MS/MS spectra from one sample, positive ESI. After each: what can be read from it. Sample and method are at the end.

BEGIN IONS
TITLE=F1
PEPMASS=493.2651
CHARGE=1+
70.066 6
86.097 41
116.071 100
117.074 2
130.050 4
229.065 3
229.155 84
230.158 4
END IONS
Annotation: Ion formula probably C24H37N4O7+. It comes off at 1.5 min.
Fragment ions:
70.066 C4H8N+
86.097 C5H12N+
116.071 C5H10NO2+
229.155 C11H21N2O3+

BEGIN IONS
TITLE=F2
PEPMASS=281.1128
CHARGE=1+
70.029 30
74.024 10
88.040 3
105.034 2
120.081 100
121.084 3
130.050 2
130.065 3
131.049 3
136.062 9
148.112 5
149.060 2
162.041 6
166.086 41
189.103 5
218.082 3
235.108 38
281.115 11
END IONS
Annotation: Tentatively beta-aspartyl-phenylalanine, NC(CC(=O)NC(Cc1ccccc1)C(=O)O)C(=O)O (C13H16N2O5, [M+H]+). It comes off at 1.5 min.
Structure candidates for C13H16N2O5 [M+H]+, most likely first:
beta-aspartyl-phenylalanine, NC(CC(=O)NC(Cc1ccccc1)C(=O)O)C(=O)O 61%
Asp-Phe, NC(CC(=O)O)C(=O)NC(Cc1ccccc1)C(=O)O 5%
something else 34%
Fragment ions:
70.029 C3H4NO+
74.024 C2H4NO2+
120.081 C8H10N+
148.112 C10H14N+
166.086 C9H12NO2+
189.103 C11H13N2O+ (loss of C2H4O4)
235.108 C12H15N2O3+ (loss of CH2O2)
281.115 C13H17N2O5+ (precursor)

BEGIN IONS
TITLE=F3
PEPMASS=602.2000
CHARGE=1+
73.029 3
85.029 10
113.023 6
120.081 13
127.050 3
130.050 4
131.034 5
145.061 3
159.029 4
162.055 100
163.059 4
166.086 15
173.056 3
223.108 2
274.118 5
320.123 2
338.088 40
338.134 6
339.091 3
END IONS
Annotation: Small ions: 120.081 C8H10N+, 113.023 C5H5O3+, 85.029 C4H5O2+. It comes off at 1.5 min.

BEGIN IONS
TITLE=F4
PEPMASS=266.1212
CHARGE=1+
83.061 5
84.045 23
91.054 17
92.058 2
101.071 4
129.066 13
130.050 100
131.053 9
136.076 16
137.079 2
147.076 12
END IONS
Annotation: Likely Phenylacetylglutamine, NC(=O)CCC(NC(=O)Cc1ccccc1)C(=O)O (C13H16N2O4, [M+H]+). The selected precursor is its M+1 isotope peak. It comes off at 1.6 min.

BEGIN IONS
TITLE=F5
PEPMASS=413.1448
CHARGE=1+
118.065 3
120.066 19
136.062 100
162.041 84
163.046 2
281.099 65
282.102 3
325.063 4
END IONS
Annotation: Likely N6-Threonylcarbamoyladenosine, CC(O)C(NC(=O)Nc1ncnc2c1ncn2C1OC(CO)C(O)C1O)C(=O)O (C15H20N6O8, [M+H]+). It comes off at 1.6 min.
Structure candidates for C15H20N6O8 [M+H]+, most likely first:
N6-Threonylcarbamoyladenosine, CC(O)C(NC(=O)Nc1ncnc2c1ncn2C1OC(CO)C(O)C1O)C(=O)O 76%
something else 24%
Fragment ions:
120.066 C4H10NO3+ from *NC(C(=O)O)C(C)O
136.062 C5H6N5+ protonated adenine
162.041 C6H4N5O+
281.099 C10H13N6O4+ from *n1cnc2c(NC(=O)NC(C(=O)O)C(C)O)ncnc21

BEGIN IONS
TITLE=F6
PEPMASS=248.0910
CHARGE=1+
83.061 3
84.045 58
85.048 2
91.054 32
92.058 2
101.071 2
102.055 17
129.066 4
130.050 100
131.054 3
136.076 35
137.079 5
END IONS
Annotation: [M+H-H2O]+ of C13H15NO5; a weak lead is N-Phenylacetylglutamic acid, O=C(O)CCC(NC(=O)Cc1ccccc1)C(=O)O or something close to it. Class: Carboxylic acids and derivatives. It comes off at 1.6 min.
Structure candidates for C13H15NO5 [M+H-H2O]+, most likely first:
N-Phenylacetylglutamic acid, O=C(O)CCC(NC(=O)Cc1ccccc1)C(=O)O 45%
something else 55%
Fragment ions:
84.045 C4H6NO+
91.054 C7H7+
102.055 C4H8NO2+
130.050 C5H8NO3+
136.076 C8H10NO+

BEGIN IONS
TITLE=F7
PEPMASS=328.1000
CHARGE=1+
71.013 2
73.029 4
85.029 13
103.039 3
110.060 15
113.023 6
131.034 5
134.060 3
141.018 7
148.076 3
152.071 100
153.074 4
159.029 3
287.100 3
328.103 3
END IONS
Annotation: Small ions: 113.023 C5H5O3+, 85.029 C4H5O2+. Candidate ion formulas, none certain: C12H19NNaO8+ (88% of fragment height). It comes off at 1.7 min.

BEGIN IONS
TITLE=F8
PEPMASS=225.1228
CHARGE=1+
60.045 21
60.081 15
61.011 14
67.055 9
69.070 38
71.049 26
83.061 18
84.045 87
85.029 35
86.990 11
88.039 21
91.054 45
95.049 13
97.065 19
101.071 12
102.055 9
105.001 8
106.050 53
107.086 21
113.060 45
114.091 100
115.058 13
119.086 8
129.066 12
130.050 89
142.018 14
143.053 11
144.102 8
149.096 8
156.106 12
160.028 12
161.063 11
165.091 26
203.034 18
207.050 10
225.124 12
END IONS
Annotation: Ion formula probably C11H17N2O3+. It comes off at 1.7 min.
Structure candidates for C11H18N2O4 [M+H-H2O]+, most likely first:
5-amino-2-(hex-2-enoylamino)-5-oxopentanoic acid, CCCC=CC(=O)NC(CCC(N)=O)C(=O)O (in silico) 18%
something else 82%
Fragment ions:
60.045 C2H6NO+
60.081 C3H10N+
67.055 C5H7+
69.070 C5H9+
71.049 C4H7O+
83.061 C4H7N2+
84.045 C4H6NO+
85.029 C4H5O2+
88.039 C3H6NO2+
91.054 C7H7+
95.049 C6H7O+
97.065 C6H9O+
101.071 C4H9N2O+
102.055 C4H8NO2+
106.050 C3H8NO3+
107.086 C8H11+
113.060 C6H9O2+
114.091 C6H12NO+
119.086 C9H11+
129.066 C5H9N2O2+ (loss of C6H8O)
130.050 C5H8NO3+ (loss of C6H9N)
144.102 C7H14NO2+ (loss of C4H3NO)
149.096 C10H13O+ (loss of CH4N2O2)
165.091 C10H13O2+ (loss of CH4N2O)
225.124 C11H17N2O3+ (precursor)

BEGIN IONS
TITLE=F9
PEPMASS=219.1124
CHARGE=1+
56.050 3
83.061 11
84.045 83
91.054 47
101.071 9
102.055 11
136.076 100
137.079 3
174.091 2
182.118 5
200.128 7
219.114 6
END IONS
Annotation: C12H15N2O2+; most likely C12H14N2O2 as [M+H]+. No structure assigned. It comes off at 1.7 min.
Fragment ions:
83.061 C4H7N2+
84.045 C4H6NO+
91.054 C7H7+
101.071 C4H9N2O+
102.055 C4H8NO2+
136.076 C8H10NO+ (loss of C4H5NO)
219.114 C12H15N2O2+ (precursor)

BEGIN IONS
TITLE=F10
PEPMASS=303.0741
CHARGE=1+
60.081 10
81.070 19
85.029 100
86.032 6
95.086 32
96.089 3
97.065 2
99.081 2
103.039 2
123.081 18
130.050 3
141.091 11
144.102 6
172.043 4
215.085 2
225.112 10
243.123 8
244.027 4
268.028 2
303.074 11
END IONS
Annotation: Likely Phenylacetylglutamine, NC(=O)CCC(NC(=O)Cc1ccccc1)C(=O)O (C13H16N2O4, [M+K]+). This ion alone may not settle the call. It comes off at 1.7 min.
Fragment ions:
60.081 C3H10N+
81.070 C6H9+
85.029 C4H5O2+
95.086 C7H11+
123.081 C8H11O+
141.091 C8H13O2+
144.102 C7H14NO2+
303.074 C13H16KN2O4+ (precursor)

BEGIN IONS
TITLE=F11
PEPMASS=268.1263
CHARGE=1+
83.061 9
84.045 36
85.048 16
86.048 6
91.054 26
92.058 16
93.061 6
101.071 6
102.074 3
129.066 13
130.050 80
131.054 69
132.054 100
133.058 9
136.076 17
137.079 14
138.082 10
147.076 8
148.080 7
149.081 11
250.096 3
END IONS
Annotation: Small ions: 147.076 C5H11N2O3+, 130.050 C5H8NO3+, 129.066 C5H9N2O2+, 101.071 C4H9N2O+, 84.045 C4H6NO+, 83.061 C4H7N2+. Often a marker: 84.045 (glutamate or glutamine fragment); isomers are possible. It comes off at 1.7 min.

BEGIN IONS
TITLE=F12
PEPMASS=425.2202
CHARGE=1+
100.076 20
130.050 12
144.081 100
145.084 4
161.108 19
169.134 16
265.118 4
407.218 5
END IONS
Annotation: Small ions: 161.108 C10H13N2+, 144.081 C10H10N+, 130.050 C5H8NO3+. It comes off at 1.7 min.

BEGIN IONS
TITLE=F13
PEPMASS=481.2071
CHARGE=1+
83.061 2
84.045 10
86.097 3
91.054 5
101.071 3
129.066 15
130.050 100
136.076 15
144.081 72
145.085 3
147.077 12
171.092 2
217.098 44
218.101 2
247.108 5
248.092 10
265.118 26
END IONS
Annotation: Small ions: 147.077 C5H11N2O3+, 144.081 C10H10N+, 130.050 C5H8NO3+, 129.066 C5H9N2O2+, 91.054 C7H7+, 84.045 C4H6NO+. It comes off at 1.7 min.

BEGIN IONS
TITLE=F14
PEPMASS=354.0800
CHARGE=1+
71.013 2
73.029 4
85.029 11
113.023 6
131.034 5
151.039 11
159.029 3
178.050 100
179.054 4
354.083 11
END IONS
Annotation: C15H16NO9+; most likely C15H15NO9 as [M+H]+. No structure assigned. It comes off at 1.8 min.
Fragment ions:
73.029 C3H5O2+
85.029 C4H5O2+
113.023 C5H5O3+
131.034 C5H7O4+
151.039 C8H7O3+
178.050 C9H8NO3+
354.083 C15H16NO9+ (precursor)

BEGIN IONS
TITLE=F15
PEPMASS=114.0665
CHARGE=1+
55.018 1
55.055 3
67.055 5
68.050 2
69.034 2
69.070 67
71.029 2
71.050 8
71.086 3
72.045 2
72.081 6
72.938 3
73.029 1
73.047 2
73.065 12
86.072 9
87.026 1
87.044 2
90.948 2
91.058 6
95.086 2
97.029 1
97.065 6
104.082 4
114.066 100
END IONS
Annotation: Ion formula probably C4H8N3O+. This spectrum alone may not be enough to confirm it. It comes off at 1.8 min.

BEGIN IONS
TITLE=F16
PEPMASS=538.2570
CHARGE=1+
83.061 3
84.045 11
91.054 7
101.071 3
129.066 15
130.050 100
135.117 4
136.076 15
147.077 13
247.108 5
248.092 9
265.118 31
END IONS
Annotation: Small ions: 147.077 C5H11N2O3+, 130.050 C5H8NO3+, 129.066 C5H9N2O2+, 91.054 C7H7+, 84.045 C4H6NO+. It comes off at 1.8 min.

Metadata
Source: Homo sapiens
Mass spectrometer: Q Exactive
Material: urine
Method: C18 positive ESI, Q Exactive
Extract: methanol
Clinical group: healthy
Dataset: Amerindians UrbanizationGradient
MassIVE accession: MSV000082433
